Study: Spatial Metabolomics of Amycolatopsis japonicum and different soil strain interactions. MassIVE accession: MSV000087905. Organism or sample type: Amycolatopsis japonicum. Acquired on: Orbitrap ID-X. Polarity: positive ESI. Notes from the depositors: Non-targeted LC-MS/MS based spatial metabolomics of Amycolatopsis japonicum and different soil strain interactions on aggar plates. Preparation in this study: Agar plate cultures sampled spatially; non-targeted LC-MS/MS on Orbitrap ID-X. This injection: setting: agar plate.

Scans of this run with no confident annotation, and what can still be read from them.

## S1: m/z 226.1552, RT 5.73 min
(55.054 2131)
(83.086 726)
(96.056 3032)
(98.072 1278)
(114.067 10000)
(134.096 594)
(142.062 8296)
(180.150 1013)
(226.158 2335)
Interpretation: Best ion formula, uncertain: C11H20N3O2+.
Fragment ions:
180.150: C10H18N3+ (CH2O2 lost)
134.096: C9H12N+ (C2H8N2O2 lost)
114.067: C4H8N3O+
98.072: C4H8N3+
96.056: C4H6N3+
83.086: C6H11+
55.054: C4H7+

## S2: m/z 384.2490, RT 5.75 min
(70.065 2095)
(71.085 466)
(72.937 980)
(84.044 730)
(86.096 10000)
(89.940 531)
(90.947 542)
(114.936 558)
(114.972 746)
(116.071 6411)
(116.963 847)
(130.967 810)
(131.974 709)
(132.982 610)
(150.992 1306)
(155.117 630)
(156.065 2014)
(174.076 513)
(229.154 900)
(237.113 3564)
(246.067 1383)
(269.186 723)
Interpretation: Best ion formula, uncertain: C19H34N3O5+.
Possible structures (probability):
CCOC(=O)C(C)NC(=O)C(CC(C)C)NC(=O)C(CC(=O)NO)CC(C)C as [M+H-H2O]+ 11%
CCC(C)C(NC(C)=O)C(=O)NC(C(=O)N1CCCC1C(=O)O)C(C)CC as [M+H]+ (in silico) 4%
CCC(C)C(NC(=O)C(CC(C)C)NC(C)=O)C(=O)N1CCCC1C(=O)O as [M+H]+ (in silico) 3%
something else 82%
Fragment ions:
269.186: C14H25N2O3+
237.113: C13H17O4+
229.154: C11H21N2O3+
174.076: C7H12NO4+
156.065: C7H10NO3+
155.117: C8H15N2O+
116.071: C5H10NO2+
86.096: C5H12N+
84.044: C4H6NO+
71.085: C5H11+
70.065: C4H8N+

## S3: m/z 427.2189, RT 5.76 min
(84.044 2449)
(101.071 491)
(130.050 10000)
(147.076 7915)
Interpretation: Ranked ion formulas (unconfirmed): C19H31N4O7+ (100% of fragment height). If right, neutral C19H30N4O7, [M+H]+. Under C19H31N4O7+: assigned ions: 147.076 C5H11N2O3+, 130.050 C5H8NO3+, 101.071 C4H9N2O+, 84.044 C4H6NO+. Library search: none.
